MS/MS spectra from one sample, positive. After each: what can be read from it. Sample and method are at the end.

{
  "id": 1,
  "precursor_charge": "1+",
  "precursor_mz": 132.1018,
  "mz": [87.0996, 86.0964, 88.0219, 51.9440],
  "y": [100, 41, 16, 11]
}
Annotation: Ion C6H14NO2+, likely [M+H]+ of C6H13NO2; structure open. Some main peaks are unassigned, so the spectrum may be mixed. RT = 25.2 min CE 40.

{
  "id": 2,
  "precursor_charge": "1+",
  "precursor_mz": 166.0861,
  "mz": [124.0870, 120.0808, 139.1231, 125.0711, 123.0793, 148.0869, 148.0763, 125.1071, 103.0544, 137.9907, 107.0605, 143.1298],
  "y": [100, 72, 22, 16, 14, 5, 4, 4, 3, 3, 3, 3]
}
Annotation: Likely Phenylalanine, NC(Cc1ccccc1)C(=O)O (C9H11NO2, [M+H]+). RT = 25.2 min CE 40.

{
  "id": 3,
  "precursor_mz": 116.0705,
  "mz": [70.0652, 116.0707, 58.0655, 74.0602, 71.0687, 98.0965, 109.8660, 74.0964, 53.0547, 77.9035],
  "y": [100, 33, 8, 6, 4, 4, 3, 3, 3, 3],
  "ann": ["C4H8N+ (CH2O2 lost)", "precursor", "C3H8N+ (C2H2O2 lost)", "C3H8NO+ (C2H2O lost)", "", "", "", "", "", ""]
}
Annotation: [M+H]+ of C5H9NO2; probably Proline, O=C(O)C1CCCN1 or a near isomer. Class: Carboxylic acids and derivatives. Estimated probability 0.79. RT = 25.2 min CE 40.
Structure candidates for C5H9NO2 [M+H]+, most likely first: 40% Proline, O=C(O)C1CCCN1; 60% something else

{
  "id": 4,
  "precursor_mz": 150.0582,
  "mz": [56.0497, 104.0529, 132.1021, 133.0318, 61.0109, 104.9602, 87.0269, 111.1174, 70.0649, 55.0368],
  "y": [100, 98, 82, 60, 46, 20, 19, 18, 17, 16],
  "ann": ["C3H6N+ (C2H6O2S lost)", "C4H10NS+ (CH2O2 lost)", "", "C5H9O2S+ (NH3 lost)", "C2H5S+ (C3H7NO2 lost)", "", "C4H7S+ (CH5NO2 lost)", "", "C4H8N+ (CH4O2S lost)", ""]
}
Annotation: Likely Methionine, CSCCC(N)C(=O)O (C5H11NO2S, [M+H]+). Class: Carboxylic acids and derivatives. Estimated probability 0.87. RT = 25.2 min CE 40.
Structure candidates for C5H11NO2S [M+H]+, most likely first: 87% Methionine, CSCCC(N)C(=O)O; 13% something else

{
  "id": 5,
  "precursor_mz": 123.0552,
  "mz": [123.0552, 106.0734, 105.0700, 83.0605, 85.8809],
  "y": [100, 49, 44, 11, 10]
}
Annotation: Ion formula probably C6H7N2O+. A better scan would help confirm this. The spectrum may be mixed. RT = 25.2 min CE 40.

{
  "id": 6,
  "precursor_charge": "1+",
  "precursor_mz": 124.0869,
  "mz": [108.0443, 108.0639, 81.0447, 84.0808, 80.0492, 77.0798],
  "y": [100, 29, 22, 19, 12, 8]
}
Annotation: Ion formula probably C6H10N3+. Some main peaks are unassigned, so the spectrum may be mixed. RT = 25.2 min CE 40.

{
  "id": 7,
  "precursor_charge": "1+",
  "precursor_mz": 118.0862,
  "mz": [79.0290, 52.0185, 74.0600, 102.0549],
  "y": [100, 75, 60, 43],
  "ann": ["", "C3H2N+ (C2H10O2 lost)", "C3H8NO+ (C2H4O lost)", "C4H8NO2+ (CH4 lost)"]
}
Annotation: Ion formula C5H12NO2+; adduct and structure open. Estimated probability 1.00. RT = 25.2 min CE 40.

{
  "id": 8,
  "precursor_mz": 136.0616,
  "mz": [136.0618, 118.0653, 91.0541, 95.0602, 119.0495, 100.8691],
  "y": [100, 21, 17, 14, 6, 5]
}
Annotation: Ion formula probably C5H6N5+. A better scan would help confirm this. The spectrum may be mixed. RT = 25.2 min CE 40.

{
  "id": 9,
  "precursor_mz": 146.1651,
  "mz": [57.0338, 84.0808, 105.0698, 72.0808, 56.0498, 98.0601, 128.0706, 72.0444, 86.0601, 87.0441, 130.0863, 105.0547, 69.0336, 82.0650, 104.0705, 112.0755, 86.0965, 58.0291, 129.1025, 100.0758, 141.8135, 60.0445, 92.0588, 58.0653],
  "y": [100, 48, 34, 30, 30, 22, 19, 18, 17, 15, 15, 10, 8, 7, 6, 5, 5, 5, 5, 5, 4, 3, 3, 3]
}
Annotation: Ion formula C7H20N3+; adduct and structure open. The spectrum may be mixed. RT = 25.2 min CE 40.

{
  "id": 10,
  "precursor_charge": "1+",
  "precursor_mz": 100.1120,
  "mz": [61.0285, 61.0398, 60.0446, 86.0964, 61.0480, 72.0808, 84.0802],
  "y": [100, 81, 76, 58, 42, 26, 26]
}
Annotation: Ion formula probably C6H14N+. Some main peaks are unassigned, so the spectrum may be mixed. RT = 25.3 min CE 40.

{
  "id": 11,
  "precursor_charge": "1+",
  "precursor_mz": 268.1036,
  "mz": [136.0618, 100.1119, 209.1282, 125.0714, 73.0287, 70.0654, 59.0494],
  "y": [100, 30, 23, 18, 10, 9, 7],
  "ann": ["C5H6N5+", "", "", "C6H9N2O+", "C3H5O2+", "C4H8N+", "C3H7O+"]
}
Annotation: Tentatively Adenosine, Nc1ncnc2c1ncn2C1OC(CO)C(O)C1O or a related isomer (C10H13N5O4, [M+H]+). Estimated probability 0.56. RT = 25.3 min CE 40.
Structure candidates for C10H13N5O4 [M+H]+, most likely first: 35% Adenosine, Nc1ncnc2c1ncn2C1OC(CO)C(O)C1O; 65% something else

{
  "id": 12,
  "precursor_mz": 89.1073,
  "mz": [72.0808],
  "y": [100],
  "ann": ["C4H10N+ (NH3 lost)"]
}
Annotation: Ion C4H13N2+, likely [M+H]+ of C4H12N2; structure open. Class: Organonitrogen compounds. Estimated probability 0.87. RT = 25.3 min CE 40.
Structure candidates for C4H12N2 [M+H]+, most likely first: 18% Putrescine, NCCCCN; 9% 1,1-Dimethylethylenediamine, CN(C)CCN; 73% something else

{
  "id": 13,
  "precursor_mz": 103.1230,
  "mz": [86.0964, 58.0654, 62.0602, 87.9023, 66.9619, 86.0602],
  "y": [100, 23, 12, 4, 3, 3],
  "ann": ["C5H12N+ (NH3 lost)", "C3H8N+ (C2H7N lost)", "", "", "", ""]
}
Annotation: Likely Cadaverine, NCCCCCN (C5H14N2, [M+H]+). Class: Organonitrogen compounds. Estimated probability 0.74. RT = 25.3 min CE 40.
Structure candidates for C5H14N2 [M+H]+, most likely first: 74% Cadaverine, NCCCCCN; 26% something else

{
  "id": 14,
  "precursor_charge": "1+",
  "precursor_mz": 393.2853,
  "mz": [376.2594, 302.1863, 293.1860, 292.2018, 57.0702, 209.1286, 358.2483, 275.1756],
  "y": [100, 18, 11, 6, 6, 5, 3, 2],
  "ann": ["C21H34N3O3+ (NH3 lost)", "", "C16H25N2O3+", "C16H26N3O2+", "C4H9+", "C11H17N2O2+", "", ""]
}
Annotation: [M+NH4]+ of C21H33N3O3; best candidate, uncertain: CC(C)(C)C(=O)Nc1cc(NC(=O)C(C)(C)C)cc(NC(=O)C(C)(C)C)c1. Class: Benzene and substituted derivatives. Estimated probability 0.65. RT = 25.3 min CE 40.
Structure candidates for C21H33N3O3 [M+NH4]+, most likely first: 65% CC(C)(C)C(=O)Nc1cc(NC(=O)C(C)(C)C)cc(NC(=O)C(C)(C)C)c1; 5% N-[3,5-bis(2-methylbutanoylamino)phenyl]-2-methylbutanamide, CCC(C)C(=O)Nc1cc(NC(=O)C(C)CC)cc(NC(=O)C(C)CC)c1; 30% something else

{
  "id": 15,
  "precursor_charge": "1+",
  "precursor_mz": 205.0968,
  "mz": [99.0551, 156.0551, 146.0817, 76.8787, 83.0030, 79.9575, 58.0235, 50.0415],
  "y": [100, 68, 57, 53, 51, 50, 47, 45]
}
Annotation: Ion formula probably C11H13N2O2+. A better scan would help confirm this. RT = 25.3 min CE 40.

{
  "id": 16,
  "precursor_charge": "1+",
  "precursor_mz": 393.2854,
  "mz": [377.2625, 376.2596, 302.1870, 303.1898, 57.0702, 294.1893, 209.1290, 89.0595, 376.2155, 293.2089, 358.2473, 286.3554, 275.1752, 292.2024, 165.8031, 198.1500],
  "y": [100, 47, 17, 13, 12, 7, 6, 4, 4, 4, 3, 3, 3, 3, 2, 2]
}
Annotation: Ion formula probably C21H37N4O3+. Some main peaks are unassigned, so the spectrum may be mixed. RT = 25.3 min CE 40.

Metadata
Source: Mus musculus
MS platform: Thermo Q Exactive Orbitrap
Run details: extract: 80% methanol; material: T cells; chromatography: HILIC; XBridge Amide (100 x 4.6mm,3.5um)
